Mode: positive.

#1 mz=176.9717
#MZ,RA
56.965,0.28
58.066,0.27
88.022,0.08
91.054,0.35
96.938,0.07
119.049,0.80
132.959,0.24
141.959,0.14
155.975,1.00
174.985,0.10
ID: Reads as inorganic or metal-containing ion. A better scan would help confirm this. RT 5.8 min.

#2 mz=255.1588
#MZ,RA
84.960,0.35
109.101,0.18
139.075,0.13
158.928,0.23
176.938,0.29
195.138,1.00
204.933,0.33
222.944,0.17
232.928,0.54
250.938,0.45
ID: C14H23O4+; most likely C14H22O4 as [M+H]+. No structure assigned. Much of the strong signal is not assigned to this ion. RT 5.8 min.

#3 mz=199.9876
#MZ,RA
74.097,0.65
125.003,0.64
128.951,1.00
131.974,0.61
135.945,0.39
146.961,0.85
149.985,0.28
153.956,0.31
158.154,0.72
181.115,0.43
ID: Reads as inorganic or metal-containing ion. RT 5.9 min.

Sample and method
Organism or sample type: Homo sapiens
Instrument: Q Exactive
Method: Kinetex 2.6 um C18
Material: serum (NIST SRM 1950)
Dose: dilution factor 125
Extract: 80% ethanol
Study: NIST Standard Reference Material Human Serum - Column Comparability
